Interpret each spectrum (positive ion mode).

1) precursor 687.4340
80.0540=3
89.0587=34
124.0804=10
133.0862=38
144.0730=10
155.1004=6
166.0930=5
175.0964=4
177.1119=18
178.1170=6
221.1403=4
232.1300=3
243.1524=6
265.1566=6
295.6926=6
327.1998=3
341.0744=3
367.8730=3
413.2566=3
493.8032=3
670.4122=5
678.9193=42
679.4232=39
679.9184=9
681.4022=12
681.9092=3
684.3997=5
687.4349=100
Low-mass fragments fit 133.0862 C6H13O3+, 89.0587 C4H9O2+. Possible markers: 133.0862 (polyethylene glycol unit), 89.0587 (polyethylene glycol unit). Formula: undetermined. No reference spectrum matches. Observed at 3.7 min.

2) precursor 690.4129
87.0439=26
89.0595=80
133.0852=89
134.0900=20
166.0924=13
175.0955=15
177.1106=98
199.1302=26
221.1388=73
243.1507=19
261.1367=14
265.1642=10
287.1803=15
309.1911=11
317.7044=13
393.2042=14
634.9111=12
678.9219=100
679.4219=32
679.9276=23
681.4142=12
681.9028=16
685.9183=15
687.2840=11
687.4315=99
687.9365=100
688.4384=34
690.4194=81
Low-mass fragments fit 89.0595 C4H9O2+, 87.0439 C4H7O2+. Possible markers: 89.0595 (polyethylene glycol unit). Formula: undetermined. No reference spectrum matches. Observed at 3.7 min.

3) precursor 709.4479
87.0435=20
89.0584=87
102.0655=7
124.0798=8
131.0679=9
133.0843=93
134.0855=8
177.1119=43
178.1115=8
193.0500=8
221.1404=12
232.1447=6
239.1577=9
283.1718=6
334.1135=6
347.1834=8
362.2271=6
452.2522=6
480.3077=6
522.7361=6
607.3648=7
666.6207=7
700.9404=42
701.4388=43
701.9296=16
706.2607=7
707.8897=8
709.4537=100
Low-mass fragments fit 102.0655 C3H8N3O+, 89.0584 C4H9O2+, 87.0435 C4H7O2+. Possible markers: 89.0584 (polyethylene glycol unit). Formula: undetermined. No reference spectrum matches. Observed at 3.7 min.

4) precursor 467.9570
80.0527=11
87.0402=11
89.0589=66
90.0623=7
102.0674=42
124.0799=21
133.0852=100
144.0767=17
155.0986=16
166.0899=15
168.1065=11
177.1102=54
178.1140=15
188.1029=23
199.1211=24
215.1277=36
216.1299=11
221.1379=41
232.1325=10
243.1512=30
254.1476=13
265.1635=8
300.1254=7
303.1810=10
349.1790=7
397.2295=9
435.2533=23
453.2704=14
Low-mass fragments fit 89.0589 C4H9O2+. Possible markers: 89.0589 (polyethylene glycol unit). Formula: undetermined. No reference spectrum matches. Observed at 3.7 min.

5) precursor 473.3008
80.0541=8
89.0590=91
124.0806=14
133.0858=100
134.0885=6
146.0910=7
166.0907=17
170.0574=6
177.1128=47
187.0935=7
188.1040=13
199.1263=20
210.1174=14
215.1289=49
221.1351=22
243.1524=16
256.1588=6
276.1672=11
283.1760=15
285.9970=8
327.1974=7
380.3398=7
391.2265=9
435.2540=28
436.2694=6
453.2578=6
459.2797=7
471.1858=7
Low-mass fragments fit 146.0910 C5H12N3O2+, 133.0858 C6H13O3+, 89.0590 C4H9O2+. Possible markers: 133.0858 (polyethylene glycol unit), 89.0590 (polyethylene glycol unit). Formula: undetermined. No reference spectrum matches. Observed at 3.7 min.

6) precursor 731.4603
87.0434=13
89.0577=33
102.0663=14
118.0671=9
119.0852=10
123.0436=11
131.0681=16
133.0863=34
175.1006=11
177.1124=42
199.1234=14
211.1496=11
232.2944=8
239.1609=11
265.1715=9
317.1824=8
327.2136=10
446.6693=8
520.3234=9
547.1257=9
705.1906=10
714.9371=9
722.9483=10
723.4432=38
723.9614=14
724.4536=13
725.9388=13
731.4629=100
Low-mass fragments fit 133.0863 C6H13O3+, 119.0852 C9H11+, 87.0434 C4H7O2+. Possible markers: 133.0863 (polyethylene glycol unit). Formula: undetermined. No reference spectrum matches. Observed at 3.7 min.

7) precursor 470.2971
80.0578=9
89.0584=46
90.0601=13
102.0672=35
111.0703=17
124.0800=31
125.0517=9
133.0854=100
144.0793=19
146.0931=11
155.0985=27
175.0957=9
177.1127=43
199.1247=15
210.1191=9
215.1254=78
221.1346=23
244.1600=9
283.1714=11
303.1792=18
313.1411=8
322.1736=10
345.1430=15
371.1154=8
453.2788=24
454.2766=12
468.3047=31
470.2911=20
Best ion formula, uncertain: C21H44NO10+. A better scan would help confirm this. Observed at 3.7 min.

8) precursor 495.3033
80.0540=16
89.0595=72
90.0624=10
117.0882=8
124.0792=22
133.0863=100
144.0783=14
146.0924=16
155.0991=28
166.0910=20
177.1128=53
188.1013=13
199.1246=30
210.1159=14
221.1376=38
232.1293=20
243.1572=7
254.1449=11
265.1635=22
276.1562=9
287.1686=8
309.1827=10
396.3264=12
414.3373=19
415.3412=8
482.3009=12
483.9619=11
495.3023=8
Low-mass fragments fit 133.0863 C6H13O3+, 89.0595 C4H9O2+. Possible markers: 133.0863 (polyethylene glycol unit), 89.0595 (polyethylene glycol unit). Formula: undetermined. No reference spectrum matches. Observed at 3.7 min.

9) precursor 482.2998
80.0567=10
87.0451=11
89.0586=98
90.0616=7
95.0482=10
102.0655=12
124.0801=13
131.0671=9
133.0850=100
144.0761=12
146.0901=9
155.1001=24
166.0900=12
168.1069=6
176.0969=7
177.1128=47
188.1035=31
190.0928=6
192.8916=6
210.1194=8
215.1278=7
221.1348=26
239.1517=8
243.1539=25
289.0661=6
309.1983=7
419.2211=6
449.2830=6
Low-mass fragments fit 144.0761 C5H10N3O2+, 102.0655 C3H8N3O+, 89.0586 C4H9O2+. Possible markers: 89.0586 (polyethylene glycol unit). Formula: undetermined. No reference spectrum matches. Observed at 3.7 min.

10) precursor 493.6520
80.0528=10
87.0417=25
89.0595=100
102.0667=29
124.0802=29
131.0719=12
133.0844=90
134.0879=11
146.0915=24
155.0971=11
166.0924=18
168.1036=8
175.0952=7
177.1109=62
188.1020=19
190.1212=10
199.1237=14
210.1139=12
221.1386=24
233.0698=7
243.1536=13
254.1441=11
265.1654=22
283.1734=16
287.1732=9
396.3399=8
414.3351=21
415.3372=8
Low-mass fragments fit 146.0915 C5H12N3O2+, 89.0595 C4H9O2+. Possible markers: 89.0595 (polyethylene glycol unit). Formula: undetermined. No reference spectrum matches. Observed at 3.7 min.

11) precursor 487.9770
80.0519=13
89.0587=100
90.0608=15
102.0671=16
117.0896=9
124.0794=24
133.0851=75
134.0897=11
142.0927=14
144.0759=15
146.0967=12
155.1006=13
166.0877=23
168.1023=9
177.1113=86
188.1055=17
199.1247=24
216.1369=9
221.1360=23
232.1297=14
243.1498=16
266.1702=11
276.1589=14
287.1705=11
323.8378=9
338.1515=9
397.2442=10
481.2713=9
Low-mass fragments fit 168.1023 C9H14NO2+, 146.0967 C10H12N+, 144.0759 C5H10N3O2+, 89.0587 C4H9O2+. Possible markers: 89.0587 (polyethylene glycol unit). Formula: undetermined. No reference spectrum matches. Observed at 3.7 min.

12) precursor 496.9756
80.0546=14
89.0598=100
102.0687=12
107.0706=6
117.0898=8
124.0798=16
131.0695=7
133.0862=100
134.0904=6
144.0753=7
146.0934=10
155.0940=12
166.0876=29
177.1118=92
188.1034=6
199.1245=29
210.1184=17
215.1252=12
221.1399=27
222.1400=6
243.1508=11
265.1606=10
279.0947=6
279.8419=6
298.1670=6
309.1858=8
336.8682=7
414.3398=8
Low-mass fragments fit 144.0753 C5H10N3O2+, 133.0862 C6H13O3+, 107.0706 C4H11O3+, 89.0598 C4H9O2+. Possible markers: 133.0862 (polyethylene glycol unit), 89.0598 (polyethylene glycol unit). Formula: undetermined. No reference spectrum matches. Observed at 3.8 min.

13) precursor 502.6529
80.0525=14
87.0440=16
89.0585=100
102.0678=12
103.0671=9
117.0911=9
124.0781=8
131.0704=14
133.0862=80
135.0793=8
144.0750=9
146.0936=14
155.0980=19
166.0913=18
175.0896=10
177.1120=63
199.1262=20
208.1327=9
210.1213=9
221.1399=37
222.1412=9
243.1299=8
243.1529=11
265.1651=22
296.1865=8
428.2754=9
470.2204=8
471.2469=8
Low-mass fragments fit 133.0862 C6H13O3+, 131.0704 C6H11O3+, 117.0911 C6H13O2+, 89.0585 C4H9O2+, 87.0440 C4H7O2+. Possible markers: 133.0862 (polyethylene glycol unit), 89.0585 (polyethylene glycol unit). Formula: undetermined. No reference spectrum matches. Observed at 3.8 min.

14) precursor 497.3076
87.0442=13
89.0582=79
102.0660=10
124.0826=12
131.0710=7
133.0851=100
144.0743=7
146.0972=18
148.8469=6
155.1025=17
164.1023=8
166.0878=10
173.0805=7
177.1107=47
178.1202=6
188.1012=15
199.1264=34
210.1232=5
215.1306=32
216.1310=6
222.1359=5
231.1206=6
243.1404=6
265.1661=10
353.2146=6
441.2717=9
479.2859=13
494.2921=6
Best ion formula, uncertain: C27H45O8+. A better scan would help confirm this. Observed at 3.8 min.

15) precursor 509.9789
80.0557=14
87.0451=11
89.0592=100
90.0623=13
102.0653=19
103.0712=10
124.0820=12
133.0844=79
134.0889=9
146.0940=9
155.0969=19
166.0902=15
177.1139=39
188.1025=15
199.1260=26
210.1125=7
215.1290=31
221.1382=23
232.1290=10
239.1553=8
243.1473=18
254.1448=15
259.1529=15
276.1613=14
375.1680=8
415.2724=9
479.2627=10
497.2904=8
Low-mass fragments fit 102.0653 C3H8N3O+, 89.0592 C4H9O2+. Possible markers: 89.0592 (polyethylene glycol unit). Formula: undetermined. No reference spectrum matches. Observed at 3.8 min.

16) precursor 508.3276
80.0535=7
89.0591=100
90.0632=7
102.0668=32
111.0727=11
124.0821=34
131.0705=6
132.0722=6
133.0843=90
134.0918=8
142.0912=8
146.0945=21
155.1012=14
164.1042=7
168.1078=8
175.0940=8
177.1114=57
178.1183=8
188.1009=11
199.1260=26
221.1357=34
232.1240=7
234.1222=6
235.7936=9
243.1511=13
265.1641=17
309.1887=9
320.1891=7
Best ion formula, uncertain: C28H46NO7+. A better scan would help confirm this. Some main peaks are unassigned, so the spectrum may be mixed. Observed at 3.8 min.

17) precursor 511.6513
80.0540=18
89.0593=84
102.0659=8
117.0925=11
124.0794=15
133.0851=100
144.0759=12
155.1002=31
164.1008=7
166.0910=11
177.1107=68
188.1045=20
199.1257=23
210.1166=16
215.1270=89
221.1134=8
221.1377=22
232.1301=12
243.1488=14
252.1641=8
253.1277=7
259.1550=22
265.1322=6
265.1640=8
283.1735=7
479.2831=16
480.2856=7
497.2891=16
Low-mass fragments fit 144.0759 C5H10N3O2+, 89.0593 C4H9O2+. Possible markers: 89.0593 (polyethylene glycol unit). Formula: undetermined. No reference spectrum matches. Observed at 3.8 min.

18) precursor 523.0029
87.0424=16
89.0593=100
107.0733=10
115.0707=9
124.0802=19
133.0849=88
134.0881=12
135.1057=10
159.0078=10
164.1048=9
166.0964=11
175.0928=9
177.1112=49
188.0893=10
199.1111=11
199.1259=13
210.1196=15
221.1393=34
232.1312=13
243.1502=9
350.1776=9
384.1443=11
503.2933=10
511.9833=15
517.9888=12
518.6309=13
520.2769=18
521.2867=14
Low-mass fragments fit 166.0964 C8H12N3O+, 89.0593 C4H9O2+. Possible markers: 89.0593 (polyethylene glycol unit). Formula: undetermined. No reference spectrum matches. Observed at 3.8 min.

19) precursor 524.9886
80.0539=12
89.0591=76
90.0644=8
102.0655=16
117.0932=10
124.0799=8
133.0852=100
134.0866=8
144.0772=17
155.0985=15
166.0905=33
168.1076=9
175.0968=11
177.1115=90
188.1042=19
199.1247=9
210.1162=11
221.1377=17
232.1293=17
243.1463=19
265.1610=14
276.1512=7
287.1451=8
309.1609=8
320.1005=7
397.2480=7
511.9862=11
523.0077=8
Low-mass fragments fit 102.0655 C3H8N3O+, 89.0591 C4H9O2+. Possible markers: 89.0591 (polyethylene glycol unit). Formula: undetermined. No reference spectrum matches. Observed at 3.8 min.

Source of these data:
Species: Homo sapiens
Instrument: maXis
Study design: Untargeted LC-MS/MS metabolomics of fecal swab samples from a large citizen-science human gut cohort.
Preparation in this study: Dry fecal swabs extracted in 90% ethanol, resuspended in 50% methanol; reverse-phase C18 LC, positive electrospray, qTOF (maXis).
Material: feces
Extract: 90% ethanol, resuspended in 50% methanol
Clinical group: healthy
Study: AmericanGut3K dataset
